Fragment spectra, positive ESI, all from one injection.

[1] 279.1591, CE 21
(57.0699 111) (C4H9+),(71.0856 65) (C5H11+),(80.9479 37),(149.0233 999) (C8H5O3+),(167.0339 354) (C8H7O4+),(251.0696 31),(279.1590 84) (C16H23O4+ (precursor))
Annotation: Tentatively MEHP, CCCCC(CC)COC(=O)c1ccccc1C(=O)O (C16H22O4, [M+H]+). Likely class: Benzene and substituted derivatives. (p = 0.67). Retention time: 4.7 min.
Chance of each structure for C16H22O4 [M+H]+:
  MEHP, CCCCC(CC)COC(=O)c1ccccc1C(=O)O (0.67)
  Octyl hydrogen phthalate, CCCCCCCCOC(=O)c1ccccc1C(=O)O (0.04)
  something else (0.29)

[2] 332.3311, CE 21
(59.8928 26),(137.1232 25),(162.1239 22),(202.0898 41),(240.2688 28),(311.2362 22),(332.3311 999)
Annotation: Ion formula probably C23H42N+. Retention time: 4.7 min.

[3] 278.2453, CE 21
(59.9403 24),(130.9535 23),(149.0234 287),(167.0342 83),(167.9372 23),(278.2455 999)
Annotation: The ion is C16H33NNaO+. This ion alone may not settle the call. Retention time: 4.7 min.

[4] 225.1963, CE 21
(93.9459 8),(100.1121 66) (C6H14N+),(102.1277 32) (C6H16N+),(120.0980 7),(204.2621 8),(225.1961 999) (C13H25N2O+ (precursor))
Annotation: C13H25N2O+; most likely C13H24N2O as [M+H]+. No structure assigned. (p = 0.78). Retention time: 4.7 min.
Chance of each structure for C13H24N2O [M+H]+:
  Dicyclohexylurea, O=C(NC1CCCCC1)NC1CCCCC1 (0.36)
  something else (0.64)

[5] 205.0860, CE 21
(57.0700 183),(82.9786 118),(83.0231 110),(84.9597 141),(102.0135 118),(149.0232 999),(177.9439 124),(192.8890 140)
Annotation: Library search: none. No formula scored well. Mass differences fit C4H8 to 149.0232. Retention time: 4.7 min.

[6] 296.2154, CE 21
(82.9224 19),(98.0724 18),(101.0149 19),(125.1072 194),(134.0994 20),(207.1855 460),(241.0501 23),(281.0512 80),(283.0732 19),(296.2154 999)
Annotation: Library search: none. Tentative formulas, best first: C16H30N3S+ (score 0.69, explains 56%). Under C16H30N3S+: fragments: 207.1855 C13H23N2+, 134.0994 C6H16NS+, 125.1072 C7H13N2+. Retention time: 4.7 min.

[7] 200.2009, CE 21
(46.0204 10),(74.0964 16) (C4H12N+),(75.0999 11),(128.8450 9),(140.1434 307) (C9H18N+ (C3H8O lost)),(200.2010 999) (C12H26NO+ (precursor))
Annotation: C12H26NO+; most likely C12H25NO as [M+H]+. No structure assigned. (p = 0.81). Retention time: 4.7 min.

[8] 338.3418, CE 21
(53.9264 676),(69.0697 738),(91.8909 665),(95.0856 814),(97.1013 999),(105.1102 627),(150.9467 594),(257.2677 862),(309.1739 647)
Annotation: Ion formula probably C22H44NO+. Much of the strong signal is not assigned to this ion. Retention time: 4.7 min.

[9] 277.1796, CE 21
(74.0592 38),(155.0837 34),(163.1915 31),(175.8681 37),(209.1353 33),(221.1176 125) (C13H17O3+ (C4H8 lost)),(235.1693 91) (C15H23O2+ (C2H2O lost)),(277.1798 999) (C17H25O3+ (precursor))
Annotation: Ion formula probably C17H25O3+. (p = 0.77). Retention time: 4.7 min.

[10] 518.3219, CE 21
(61.0487 46),(104.1069 237) (C5H14NO+),(272.3187 44),(377.3051 265),(418.2545 49),(459.2485 456) (C21H41NaO7P+ (C3H9N lost)),(518.3209 999) (C24H50NNaO7P+ (precursor))
Annotation: Probably LPC 16:0, C24H50NO7P, as [M+Na]+. (p = 0.78). Retention time: 4.8 min.

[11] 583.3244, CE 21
(78.0472 175) (C6H6+•),(155.0106 679) (C3H8O5P+),(182.1007 182),(228.1435 156),(341.3051 999) (C21H41O3+),(424.8271 173),(544.6271 198),(565.3127 263) (C27H50O10P+ (H2O lost)),(583.3245 736) (C27H52O11P+ (precursor))
Annotation: Probably LPI 18:0, C27H53O12P, as [M+H-H2O]+. This scan alone may not settle the call. (p = 0.79). Retention time: 4.8 min.

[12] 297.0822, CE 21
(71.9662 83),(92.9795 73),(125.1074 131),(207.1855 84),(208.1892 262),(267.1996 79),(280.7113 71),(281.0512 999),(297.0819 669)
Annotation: Likely siloxane background ion. This scan alone may not settle the call. (p = 0.93) The spectrum may be mixed. Retention time: 4.8 min.

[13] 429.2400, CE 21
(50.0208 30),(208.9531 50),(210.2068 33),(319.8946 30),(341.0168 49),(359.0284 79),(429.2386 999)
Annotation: Likely siloxane background ion. This scan alone may not settle the call. (p = 0.93). Retention time: 4.8 min.

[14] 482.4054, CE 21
(63.9064 131),(80.9478 202),(89.0598 511),(133.0859 618),(177.1115 179),(283.1752 611) (C12H27O7+),(341.2954 209),(347.0744 154),(382.2379 141),(403.4011 150),(465.3775 194) (C25H53O7+ (NH3 lost)),(482.4060 999) (C25H56NO7+ (precursor))
Annotation: C25H56NO7+; most likely C25H52O7 as [M+NH4]+. No structure assigned. Likely class: Organooxygen compounds. This scan alone may not settle the call. (p = 0.88). Retention time: 4.8 min.
Chance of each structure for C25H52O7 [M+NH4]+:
  CCCCCCCCCCCCCOCCOCCOCCOCCOCCOCCO (0.20)
  CCCCCCCCCCCC(C)OCCOCCOCCOCCOCCOCCO (in silico) (0.09)
  something else (0.71)

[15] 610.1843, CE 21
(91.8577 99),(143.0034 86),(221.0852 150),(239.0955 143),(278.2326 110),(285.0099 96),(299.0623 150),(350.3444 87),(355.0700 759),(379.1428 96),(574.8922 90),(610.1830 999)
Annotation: Likely siloxane background ion. This scan alone may not settle the call. (p = 0.93). Retention time: 4.8 min.

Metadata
Organism or sample type: Homo sapiens; human cytomegalovirus
MS platform: Thermo Orbitrap Exploris 240
Study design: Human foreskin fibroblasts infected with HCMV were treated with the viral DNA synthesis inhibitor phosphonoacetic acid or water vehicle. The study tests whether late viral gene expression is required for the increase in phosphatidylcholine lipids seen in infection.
Treatment: HCMV infection with vehicle (water)
Method: positive mode, reversed phase C18
Strain: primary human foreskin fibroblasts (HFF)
Material: cultured primary fibroblast cells
Time: 72 hours post infection
Title: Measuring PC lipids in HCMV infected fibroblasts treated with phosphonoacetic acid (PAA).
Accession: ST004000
